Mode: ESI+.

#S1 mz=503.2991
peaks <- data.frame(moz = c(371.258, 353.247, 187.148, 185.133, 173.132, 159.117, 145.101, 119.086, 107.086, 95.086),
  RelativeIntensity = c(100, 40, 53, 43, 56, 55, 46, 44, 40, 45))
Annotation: Tentative composition C29H43O7+. (p = 0.87). It comes off at 3.7 min.
Peaks: 95.086 = C7H11+; 107.086 = C8H11+; 119.086 = C9H11+; 145.101 = C11H13+; 159.117 = C12H15+; 173.132 = C13H17+; 185.133 = C14H17+; 187.148 = C14H19+; 353.247 = C24H33O2+; 371.258 = C24H35O3+

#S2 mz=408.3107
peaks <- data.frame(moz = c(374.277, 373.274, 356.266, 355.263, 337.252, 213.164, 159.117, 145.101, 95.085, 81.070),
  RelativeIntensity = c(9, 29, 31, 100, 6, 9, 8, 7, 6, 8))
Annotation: Tentatively 7alpha-hydroxy-3-oxo-5beta-cholan-24-oate, CC(CCC(=O)O)C1CCC2C3C(O)CC4CC(=O)CCC4(C)C3CCC12C or a related isomer (C24H38O4, [M+NH4]+). Likely class: Steroids and steroid derivatives. (p = 0.68). It comes off at 3.9 min.
Chance of each structure for C24H38O4 [M+NH4]+: Apocholic acid, CC(CCC(=O)O)C1CCC2=C3CCC4CC(O)CCC4(C)C3CC(O)C21C, p=0.30; 7alpha-hydroxy-3-oxo-5beta-cholan-24-oate, CC(CCC(=O)O)C1CCC2C3C(O)CC4CC(=O)CCC4(C)C3CCC12C, p=0.12; none of these, p=0.58
Peaks: 81.070 = C6H9+; 95.085 = C7H11+; 145.101 = C11H13+; 159.117 = C12H15+; 213.164 = C16H21+; 337.252 = C24H33O+; 355.263 = C24H35O2+; 373.274 = C24H37O3+

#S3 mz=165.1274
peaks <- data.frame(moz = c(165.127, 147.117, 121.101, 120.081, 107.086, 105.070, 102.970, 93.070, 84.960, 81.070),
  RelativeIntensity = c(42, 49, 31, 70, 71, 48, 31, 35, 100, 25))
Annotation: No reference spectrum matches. Formula: undetermined. Precursor loses H2O to 147.117. Fragments with one fitting formula: 147.117 C11H15+, 121.101 C9H13+, 120.081 C8H10N+, 107.086 C8H11+, 105.070 C8H9+, 93.070 C7H9+, 81.070 C6H9+. It comes off at 3.7 min.

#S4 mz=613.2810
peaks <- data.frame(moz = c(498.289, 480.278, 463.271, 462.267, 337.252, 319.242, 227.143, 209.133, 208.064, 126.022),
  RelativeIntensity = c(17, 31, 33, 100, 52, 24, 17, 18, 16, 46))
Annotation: Tentatively 3-Sulfocholyltaurine, CC(CCC(=O)NCCS(=O)(=O)O)C1CCC2C3C(O)CC4CC(OS(=O)(=O)O)CCC4(C)C3CC(O)C12C or a related isomer (C26H45NO10S2, [M+NH4]+). Likely class: Steroids and steroid derivatives. (p = 0.52). It comes off at 4.0 min.
Chance of each structure for C26H45NO10S2 [M+NH4]+: 3-Sulfocholyltaurine, CC(CCC(=O)NCCS(=O)(=O)O)C1CCC2C3C(O)CC4CC(OS(=O)(=O)O)CCC4(C)C3CC(O)C12C, p=0.28; CC(CCC(=O)NCCS(=O)(=O)O)C1CCC2C3C(OS(=O)(=O)O)CC4CC(O)CCC4(C)C3CC(O)C12C, p=0.14; CC(CCC(=O)NCCS(=O)(=O)O)C1CCC2C3C(O)CC4CC(O)CCC4(C)C3CC(OS(=O)(=O)O)C12C (in silico), p=0.03; none of these, p=0.55
Peaks: 126.022 = C2H8NO3S+; 208.064 = C7H14NO4S+; 227.143 = C16H19O+; 498.289 = C23H48NO6S2+

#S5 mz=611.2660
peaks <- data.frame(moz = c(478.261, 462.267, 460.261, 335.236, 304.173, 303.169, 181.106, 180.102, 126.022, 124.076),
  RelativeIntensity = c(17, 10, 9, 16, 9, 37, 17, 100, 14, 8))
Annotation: Ion C26H47N2O10S2+, likely [M+NH4]+ of C26H43NO10S2; structure open. Likely class: Steroids and steroid derivatives. A better scan would help confirm this. (p = 0.87). It comes off at 3.6 min.
Chance of each structure for C26H43NO10S2 [M+NH4]+: Taurocholenate sulfate, CC(C=CC(=O)NCCS(=O)(=O)O)C1CCC2C3C(O)CC4CC(OS(=O)(=O)O)CCC4(C)C3CC(O)C12C, p=0.08; CC(CCC(=O)NCCS(=O)(=O)O)C1CCC2C3C(OS(=O)(=O)O)CC4CC(=O)CCC4(C)C3CC(O)C12C (in silico), p=0.06; CC(CCC(=O)NCCS(=O)(=O)O)C1CCC2C3C(O)CC4CC(=O)CCC4(C)C3CC(OS(=O)(=O)O)C12C (in silico), p=0.04; none of these, p=0.82
Peaks: 124.076 = C7H10NO+; 126.022 = C2H8NO3S+; 180.102 = C10H14NO2+; 303.169 = C17H23N2O3+; 478.261 = C22H40NO10+

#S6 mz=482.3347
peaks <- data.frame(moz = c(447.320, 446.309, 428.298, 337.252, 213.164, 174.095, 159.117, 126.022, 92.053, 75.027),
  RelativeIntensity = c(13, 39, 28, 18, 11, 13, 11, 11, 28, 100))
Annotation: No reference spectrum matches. Formula: undetermined. Fragments with one fitting formula: 159.117 C12H15+. It comes off at 4.0 min.

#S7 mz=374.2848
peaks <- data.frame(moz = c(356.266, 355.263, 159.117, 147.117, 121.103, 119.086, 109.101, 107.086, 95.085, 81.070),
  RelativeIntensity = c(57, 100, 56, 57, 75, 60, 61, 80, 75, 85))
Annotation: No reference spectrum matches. Formula: undetermined. Fragments with one fitting formula: 159.117 C12H15+, 147.117 C11H15+, 119.086 C9H11+, 109.101 C8H13+, 107.086 C8H11+, 95.085 C7H11+, 81.070 C6H9+. It comes off at 3.6 min.

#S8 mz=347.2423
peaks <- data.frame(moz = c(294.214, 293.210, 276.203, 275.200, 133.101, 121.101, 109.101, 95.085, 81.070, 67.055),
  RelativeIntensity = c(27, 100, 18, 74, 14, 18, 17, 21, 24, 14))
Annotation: Ion C18H35O6+, likely [M+H]+ of C18H34O6; structure open. Likely class: Fatty Acyls. (p = 1.00). It comes off at 3.8 min.
Chance of each structure for C18H34O6 [M+H]+: Phloionic acid, O=C(O)CCCCCCCC(O)C(O)CCCCCCCC(=O)O, p=0.30; none of these, p=0.70
Peaks: 67.055 = C5H7+; 81.070 = C6H9+; 95.085 = C7H11+; 109.101 = C8H13+; 121.101 = C9H13+; 133.101 = C10H13+; 275.200 = C18H27O2+; 293.210 = C18H29O3+

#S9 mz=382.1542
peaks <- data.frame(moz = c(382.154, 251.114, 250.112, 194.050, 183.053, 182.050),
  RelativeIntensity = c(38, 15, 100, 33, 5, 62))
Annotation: [M+H]+ of C16H23N5O4S, probably CSc1nc(NCC=C(C)C)c2ncn(C3OC(CO)C(O)C3O)c2n1. Likely class: Purine nucleosides. (p = 0.75). It comes off at 3.7 min.
Chance of each structure for C16H23N5O4S [M+H]+: CSc1nc(NCC=C(C)C)c2ncn(C3OC(CO)C(O)C3O)c2n1, p=0.75; none of these, p=0.25
Peaks: 250.112 = C11H16N5S+ (piece *n1cnc2c(NCC=C(C)C)nc(SC)nc21); 382.154 = C16H24N5O4S+ (precursor)

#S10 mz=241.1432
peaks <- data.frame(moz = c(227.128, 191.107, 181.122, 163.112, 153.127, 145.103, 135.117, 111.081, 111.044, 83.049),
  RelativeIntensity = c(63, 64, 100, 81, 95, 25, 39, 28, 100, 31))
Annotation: Ion C13H21O4+, likely [M+H]+ of C13H20O4; structure open. (p = 0.71). It comes off at 3.9 min.
Chance of each structure for C13H20O4 [M+H]+: methyl 7-(3-hydroxy-5-oxocyclopenten-1-yl)heptanoate, COC(=O)CCCCCCC1=CC(O)CC1=O, p=0.09; methyl 7-(2,5-dioxocyclopentyl)heptanoate, COC(=O)CCCCCCC1C(=O)CCC1=O, p=0.09; methyl 7-(2-methyl-5-oxo-2H-furan-4-yl)heptanoate, COC(=O)CCCCCCC1=CC(C)OC1=O, p=0.04; methyl 7-(4-hydroxy-5-oxocyclopenten-1-yl)heptanoate, COC(=O)CCCCCCC1=CCC(O)C1=O, p=0.04; none of these, p=0.74
Peaks: 83.049 = C5H7O+; 111.044 = C6H7O2+; 111.081 = C7H11O+; 135.117 = C10H15+; 153.127 = C10H17O+; 163.112 = C11H15O+; 181.122 = C11H17O2+; 191.107 = C12H15O2+; 227.128 = C12H19O4+

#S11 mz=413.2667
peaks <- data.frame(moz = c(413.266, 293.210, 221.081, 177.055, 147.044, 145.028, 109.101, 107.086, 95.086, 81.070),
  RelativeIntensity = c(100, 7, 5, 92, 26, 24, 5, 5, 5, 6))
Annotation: Tentative composition C24H38NaO4+. (p = 0.70). It comes off at 3.9 min.
Peaks: 81.070 = C6H9+; 95.086 = C7H11+; 107.086 = C8H11+; 109.101 = C8H13+; 145.028 = C9H5O2+; 147.044 = C9H7O2+; 177.055 = C10H9O3+; 221.081 = C12H13O4+; 413.266 = C24H38NaO4+ (precursor)

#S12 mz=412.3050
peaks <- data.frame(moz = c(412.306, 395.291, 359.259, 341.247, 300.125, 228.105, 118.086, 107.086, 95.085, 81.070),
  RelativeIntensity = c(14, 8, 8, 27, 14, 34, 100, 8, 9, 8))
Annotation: Ion formula C23H42NO5+; adduct and structure open. Likely class: Steroids and steroid derivatives. A better scan would help confirm this. (p = 0.97). It comes off at 4.0 min.
Peaks: 81.070 = C6H9+; 95.085 = C7H11+; 107.086 = C8H11+; 341.247 = C23H33O2+; 359.259 = C23H35O3+; 412.306 = C23H42NO5+ (precursor)

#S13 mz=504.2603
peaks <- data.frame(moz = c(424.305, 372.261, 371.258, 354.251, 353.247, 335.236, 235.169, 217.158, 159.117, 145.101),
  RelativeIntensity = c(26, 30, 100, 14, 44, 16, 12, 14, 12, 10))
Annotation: Ion formula C24H42NO8S+; adduct and structure open. It comes off at 3.8 min.

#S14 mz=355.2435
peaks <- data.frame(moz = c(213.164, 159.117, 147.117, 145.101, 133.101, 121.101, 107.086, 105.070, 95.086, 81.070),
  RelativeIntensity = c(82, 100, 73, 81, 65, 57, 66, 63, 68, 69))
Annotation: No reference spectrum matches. Formula candidates: C27H31+, score 0.12. Fragments with one fitting formula: 159.117 C12H15+, 147.117 C11H15+, 145.101 C11H13+, 133.101 C10H13+, 121.101 C9H13+, 107.086 C8H11+, 105.070 C8H9+, 95.086 C7H11+, 81.070 C6H9+. It comes off at 3.8 min.

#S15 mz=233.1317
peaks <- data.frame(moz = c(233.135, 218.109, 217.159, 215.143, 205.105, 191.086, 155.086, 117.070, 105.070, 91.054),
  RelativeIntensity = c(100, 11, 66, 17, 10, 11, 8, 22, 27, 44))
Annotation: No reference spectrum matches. Formula: undetermined. Precursor loses C3H6 to 191.086, C6H6 to 155.086. Fragments with one fitting formula: 155.086 C12H11+, 117.070 C9H9+, 105.070 C8H9+, 91.054 C7H7+. It comes off at 3.8 min.

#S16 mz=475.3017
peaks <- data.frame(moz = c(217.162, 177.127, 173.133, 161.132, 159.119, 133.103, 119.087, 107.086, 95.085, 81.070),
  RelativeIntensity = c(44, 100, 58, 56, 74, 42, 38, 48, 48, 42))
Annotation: Tentative composition C28H43O6+. A better scan would help confirm this. (p = 0.76). It comes off at 3.8 min.
Peaks: 81.070 = C6H9+; 95.085 = C7H11+; 107.086 = C8H11+; 161.132 = C12H17+; 173.133 = C13H17+; 177.127 = C12H17O+

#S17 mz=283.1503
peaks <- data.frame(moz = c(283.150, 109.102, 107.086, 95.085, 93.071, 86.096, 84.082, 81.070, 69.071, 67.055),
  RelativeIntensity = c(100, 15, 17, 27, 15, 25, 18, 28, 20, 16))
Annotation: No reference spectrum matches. Formula candidates: C10H23N2O7+, score 0.69. If right, neutral C10H22N2O7, [M+H]+. Under C10H23N2O7+: fragment formulas: 109.102 C8H13+, 107.086 C8H11+, 95.085 C7H11+, 93.071 C7H9+, 86.096 C5H12N+, 84.082 C5H10N+, 81.070 C6H9+, 69.071 C5H9+, 67.055 C5H7+. It comes off at 3.6 min.

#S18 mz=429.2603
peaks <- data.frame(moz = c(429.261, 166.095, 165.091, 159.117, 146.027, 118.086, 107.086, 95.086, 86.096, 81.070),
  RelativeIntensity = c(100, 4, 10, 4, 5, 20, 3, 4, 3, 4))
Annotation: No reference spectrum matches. Formula: undetermined. Fragments with one fitting formula: 159.117 C12H15+, 118.086 C5H12NO2+, 107.086 C8H11+, 95.086 C7H11+, 86.096 C5H12N+, 81.070 C6H9+. It comes off at 3.7 min.

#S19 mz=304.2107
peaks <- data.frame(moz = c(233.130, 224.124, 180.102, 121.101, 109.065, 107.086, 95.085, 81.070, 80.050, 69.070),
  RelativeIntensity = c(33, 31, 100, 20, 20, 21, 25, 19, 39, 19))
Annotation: Tentative composition C15H30NO5+. Another ion of the same compound would help confirm this. (p = 0.66). It comes off at 3.9 min.
Peaks: 69.070 = C5H9+; 80.050 = C5H6N+; 81.070 = C6H9+; 95.085 = C7H11+; 107.086 = C8H11+; 109.065 = C7H9O+; 121.101 = C9H13+

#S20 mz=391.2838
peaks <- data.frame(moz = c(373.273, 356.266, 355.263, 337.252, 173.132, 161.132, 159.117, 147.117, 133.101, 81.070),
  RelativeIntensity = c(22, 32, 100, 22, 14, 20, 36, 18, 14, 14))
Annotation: Likely cholic acid, CC(CCC(=O)O)C1CCC2C3C(O)CC4CC(O)CCC4(C)C3CC(O)C12C or a close isomer (C24H40O5, [M+H-H2O]+). Likely class: Steroids and steroid derivatives. (p = 0.74). It comes off at 4.0 min.
Chance of each structure: cholic acid, CC(CCC(=O)O)C1CCC2C3C(O)CC4CC(O)CCC4(C)C3CC(O)C12C as [M+H-H2O]+, p=0.35; CC(CCC(=O)O)C1CCC2C3CCC4CC(O)CCC4(C)C34OC4CC12C as [M+H]+, p=0.04; 3beta-Hydroxy-11-oxo-5beta-cholan-24-oic Acid, CC(CCC(=O)O)C1CCC2C3CCC4CC(O)CCC4(C)C3C(=O)CC12C as [M+H]+, p=0.04; CC(CCC(=O)O)C1CCC2C3C(O)CC4CC(O)CCC4(C)C3C(O)CC12C as [M+H-H2O]+, p=0.04; 3alpha,12alpha,15alpha-Trihydroxy-5beta-cholan-24-oic Acid, CC(CCC(=O)O)C1CC(O)C2C3CCC4CC(O)CCC4(C)C3CC(O)C12C as [M+H-H2O]+, p=0.04; none of these, p=0.49
Peaks: 81.070 = C6H9+; 133.101 = C10H13+; 147.117 = C11H15+; 159.117 = C12H15+; 161.132 = C12H17+; 173.132 = C13H17+; 337.252 = C24H33O+; 355.263 = C24H35O2+; 373.273 = C24H37O3+

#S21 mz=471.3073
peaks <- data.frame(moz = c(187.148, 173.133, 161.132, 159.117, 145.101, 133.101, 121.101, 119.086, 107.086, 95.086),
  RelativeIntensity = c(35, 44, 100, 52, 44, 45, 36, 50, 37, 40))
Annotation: Ion C29H43O5+, likely [M+H]+ of C29H42O5; structure open. (p = 0.86). It comes off at 3.7 min.
Peaks: 95.086 = C7H11+; 107.086 = C8H11+; 119.086 = C9H11+; 121.101 = C9H13+; 133.101 = C10H13+; 145.101 = C11H13+; 159.117 = C12H15+; 161.132 = C12H17+; 173.133 = C13H17+; 187.148 = C14H19+

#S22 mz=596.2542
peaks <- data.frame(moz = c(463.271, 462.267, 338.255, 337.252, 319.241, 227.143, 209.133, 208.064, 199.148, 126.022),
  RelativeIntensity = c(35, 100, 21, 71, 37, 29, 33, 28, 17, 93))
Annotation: Tentatively 3-Sulfocholyltaurine, CC(CCC(=O)NCCS(=O)(=O)O)C1CCC2C3C(O)CC4CC(OS(=O)(=O)O)CCC4(C)C3CC(O)C12C or a related isomer (C26H45NO10S2, [M+H]+). Likely class: Steroids and steroid derivatives. (p = 0.52). It comes off at 3.9 min.
Chance of each structure for C26H45NO10S2 [M+H]+: 3-Sulfocholyltaurine, CC(CCC(=O)NCCS(=O)(=O)O)C1CCC2C3C(O)CC4CC(OS(=O)(=O)O)CCC4(C)C3CC(O)C12C, p=0.40; CC(CCC(=O)NCCS(=O)(=O)O)C1CCC2C3C(OS(=O)(=O)O)CC4CC(O)CCC4(C)C3CC(O)C12C, p=0.13; CC(CCC(=O)NCCS(=O)(=O)O)C1CCC2C3C(OS(=O)(=O)O)C(O)C4CC(O)CCC4(C)C3CCC12C, p=0.06; none of these, p=0.41
Peaks: 126.022 = C2H8NO3S+; 199.148 = C15H19+; 208.064 = C7H14NO4S+; 209.133 = C16H17+; 227.143 = C16H19O+; 319.241 = C24H31+; 337.252 = C24H33O+

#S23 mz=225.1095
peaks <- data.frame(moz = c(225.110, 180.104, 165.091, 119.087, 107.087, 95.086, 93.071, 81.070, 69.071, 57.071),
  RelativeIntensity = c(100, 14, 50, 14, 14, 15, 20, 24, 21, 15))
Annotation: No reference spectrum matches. Formula: undetermined. Fragments with one fitting formula: 95.086 C7H11+, 81.070 C6H9+, 69.071 C5H9+, 57.071 C4H9+. It comes off at 3.7 min.

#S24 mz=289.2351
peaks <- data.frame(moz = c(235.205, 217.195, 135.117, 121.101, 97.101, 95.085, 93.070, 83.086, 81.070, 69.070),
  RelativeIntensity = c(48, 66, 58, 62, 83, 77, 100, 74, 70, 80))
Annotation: Ion C16H33O4+, likely [M+H]+ of C16H32O4; structure open. Likely class: Fatty Acyls. (p = 1.00). It comes off at 4.0 min.
Chance of each structure for C16H32O4 [M+H]+: 10,16-dihydroxyhexadecanoic acid, O=C(O)CCCCCCCCC(O)CCCCCCO, p=0.13; 9,16-dihydroxy-palmitic acid, O=C(O)CCCCCCCC(O)CCCCCCCO, p=0.05; 11,16-dihydroxyhexadecanoic acid, O=C(O)CCCCCCCCCC(O)CCCCCO, p=0.03; none of these, p=0.79
Peaks: 69.070 = C5H9+; 81.070 = C6H9+; 83.086 = C6H11+; 93.070 = C7H9+; 95.085 = C7H11+; 97.101 = C7H13+; 121.101 = C9H13+; 135.117 = C10H15+; 217.195 = C16H25+; 235.205 = C16H27O+

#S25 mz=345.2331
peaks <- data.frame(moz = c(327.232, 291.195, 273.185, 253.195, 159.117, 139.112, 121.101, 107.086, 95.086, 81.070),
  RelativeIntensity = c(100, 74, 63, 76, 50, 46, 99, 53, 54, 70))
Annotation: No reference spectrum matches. Formula: undetermined. Fragments with one fitting formula: 159.117 C12H15+, 121.101 C9H13+, 107.086 C8H11+, 95.086 C7H11+, 81.070 C6H9+. It comes off at 3.6 min.

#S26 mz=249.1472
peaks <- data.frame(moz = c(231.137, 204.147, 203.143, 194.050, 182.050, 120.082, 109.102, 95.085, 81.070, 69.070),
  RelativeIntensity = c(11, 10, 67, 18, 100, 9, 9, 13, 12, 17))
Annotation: Ion formula C15H21O3+; adduct and structure open. (p = 0.95). It comes off at 3.7 min.
Peaks: 69.070 = C5H9+; 81.070 = C6H9+; 95.085 = C7H11+; 109.102 = C8H13+; 203.143 = C14H19O+; 231.137 = C15H19O2+

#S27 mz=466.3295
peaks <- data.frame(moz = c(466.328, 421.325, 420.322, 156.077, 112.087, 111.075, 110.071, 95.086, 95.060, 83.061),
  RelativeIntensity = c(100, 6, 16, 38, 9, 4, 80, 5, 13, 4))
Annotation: Tentative composition C25H44N3O5+. (p = 0.53). It comes off at 3.9 min.
Chance of each structure for C25H43N3O5 [M+H]+: O=C(O)CCCCCCCCCCCCCCCCCC(=O)NC(Cc1cnc[nH]1)C(=O)O (in silico), p=0.10; none of these, p=0.90
Peaks: 83.061 = C4H7N2+; 95.060 = C5H7N2+; 95.086 = C7H11+; 110.071 = C5H8N3+; 112.087 = C5H10N3+; 156.077 = C6H10N3O2+; 420.322 = C24H42N3O3+; 466.328 = C25H44N3O5+ (precursor)

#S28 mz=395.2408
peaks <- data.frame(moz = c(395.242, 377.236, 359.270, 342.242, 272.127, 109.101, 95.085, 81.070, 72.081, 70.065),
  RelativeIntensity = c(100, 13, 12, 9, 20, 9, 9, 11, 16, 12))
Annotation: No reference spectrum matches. Formula: undetermined. Fragments with one fitting formula: 109.101 C8H13+, 95.085 C7H11+, 81.070 C6H9+, 72.081 C4H10N+, 70.065 C4H8N+. It comes off at 3.7 min.

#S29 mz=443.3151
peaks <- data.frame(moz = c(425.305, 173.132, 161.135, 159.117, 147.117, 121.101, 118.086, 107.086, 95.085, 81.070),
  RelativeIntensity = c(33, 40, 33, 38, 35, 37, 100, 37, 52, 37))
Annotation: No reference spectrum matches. Formula: undetermined. Precursor loses H2O to 425.305. Fragments with one fitting formula: 173.132 C13H17+, 159.117 C12H15+, 147.117 C11H15+, 121.101 C9H13+, 118.086 C5H12NO2+, 107.086 C8H11+, 95.085 C7H11+, 81.070 C6H9+. It comes off at 4.0 min.

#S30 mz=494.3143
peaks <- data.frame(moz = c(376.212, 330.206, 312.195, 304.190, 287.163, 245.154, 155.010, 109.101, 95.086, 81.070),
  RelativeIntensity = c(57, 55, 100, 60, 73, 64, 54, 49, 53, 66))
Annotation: Tentative composition C27H44NO7+. A better scan would help confirm this. (p = 0.62). It comes off at 3.7 min.
Peaks: 81.070 = C6H9+; 95.086 = C7H11+; 109.101 = C8H13+; 245.154 = C16H21O2+; 287.163 = C18H23O3+; 304.190 = C18H26NO3+; 330.206 = C20H28NO3+; 376.212 = C21H30NO5+

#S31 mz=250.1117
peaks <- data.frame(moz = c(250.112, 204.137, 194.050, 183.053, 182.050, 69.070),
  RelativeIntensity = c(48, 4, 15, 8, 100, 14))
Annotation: Tentatively N-(3-methylbut-2-enyl)-2-methylsulfanyl-7H-purin-6-amine, CSc1nc(NCC=C(C)C)c2[nH]cnc2n1 (C11H15N5S, [M+H]+). Likely class: Imidazopyrimidines. (p = 0.69). It comes off at 3.7 min.
Chance of each structure for C11H15N5S [M+H]+: N-(3-methylbut-2-enyl)-2-methylsulfanyl-7H-purin-6-amine, CSc1nc(NCC=C(C)C)c2[nH]cnc2n1, p=0.69; none of these, p=0.31
Peaks: 69.070 = C5H9+; 182.050 = C6H8N5S+; 194.050 = C7H8N5S+; 250.112 = C11H16N5S+ (precursor)

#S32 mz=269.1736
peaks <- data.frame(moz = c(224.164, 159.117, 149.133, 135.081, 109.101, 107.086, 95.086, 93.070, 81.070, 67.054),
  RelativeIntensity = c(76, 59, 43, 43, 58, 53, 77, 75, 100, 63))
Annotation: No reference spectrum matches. Formula: undetermined. Fragments with one fitting formula: 149.133 C11H17+, 109.101 C8H13+, 107.086 C8H11+, 95.086 C7H11+, 93.070 C7H9+, 81.070 C6H9+, 67.054 C5H7+. It comes off at 3.8 min.

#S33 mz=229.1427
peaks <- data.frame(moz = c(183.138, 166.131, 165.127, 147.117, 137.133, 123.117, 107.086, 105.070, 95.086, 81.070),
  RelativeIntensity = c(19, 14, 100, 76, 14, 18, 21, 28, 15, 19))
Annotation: Tentatively the lipid FA 12:2;O2 (C12H20O4, [M+H]+). (p = 0.53). It comes off at 3.7 min.
Peaks: 81.070 = C6H9+; 95.086 = C7H11+; 105.070 = C8H9+; 107.086 = C8H11+; 123.117 = C9H15+; 137.133 = C10H17+; 147.117 = C11H15+; 165.127 = C11H17O+; 183.138 = C11H19O2+

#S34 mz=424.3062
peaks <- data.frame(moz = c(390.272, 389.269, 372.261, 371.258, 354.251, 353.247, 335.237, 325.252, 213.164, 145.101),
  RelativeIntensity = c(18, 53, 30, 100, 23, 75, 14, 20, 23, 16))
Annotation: Likely 3-alpha-7-beta-12-keto, CC(CCC(=O)O)C1CCC2C3C(O)CC4CC(O)CCC4(C)C3CC(=O)C12C or a close isomer (C24H38O5, [M+NH4]+). Likely class: Steroids and steroid derivatives. (p = 0.85). It comes off at 3.7 min.
Chance of each structure for C24H38O5 [M+NH4]+: 3-alpha-7-beta-12-keto, CC(CCC(=O)O)C1CCC2C3C(O)CC4CC(O)CCC4(C)C3CC(=O)C12C, p=0.47; CC(CCC(=O)O)C1CCC2C3C(=O)C(O)C4CC(O)CCC4(C)C3CCC12C, p=0.05; 3alpha,12beta-Dihydroxy-11-oxo-5beta-cholan-24-oic Acid, CC(CCC(=O)O)C1CCC2C3CCC4CC(O)CCC4(C)C3C(=O)C(O)C12C, p=0.04; CC(CCC(=O)O)C1CCC2C3OC(=O)CC4CC(O)CCC4(C)C3CCC12C, p=0.03; CC(CCC(=O)O)C1CC(=O)C2C3CCC4CC(O)CCC4(C)C3CC(O)C12C, p=0.03; none of these, p=0.38
Peaks: 145.101 = C11H13+; 213.164 = C16H21+; 325.252 = C23H33O+; 335.237 = C24H31O+; 353.247 = C24H33O2+; 371.258 = C24H35O3+; 389.269 = C24H37O4+

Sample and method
Organism or sample type: Mus musculus
Instrument: Q-Exactive
Study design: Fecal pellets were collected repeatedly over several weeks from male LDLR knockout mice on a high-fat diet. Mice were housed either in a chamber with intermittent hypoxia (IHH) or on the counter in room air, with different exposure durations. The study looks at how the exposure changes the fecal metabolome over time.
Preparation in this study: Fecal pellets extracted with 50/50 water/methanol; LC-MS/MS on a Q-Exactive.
Time: collection 1
Cage: 9
Latitude and longitude as deposited: 32.84 N, 117.26 W
Medium: high-fat diet
Material: feces
Genotype: LDLR knockout
Dose: 4 weeks
Treatment: intermittent hypoxia (IHH)
Setting: In chamber
Extract: 50/50 water/methanol
Data set: Mouse Fecal Metabolites
Keywords: Mouse, Fecal, Feces
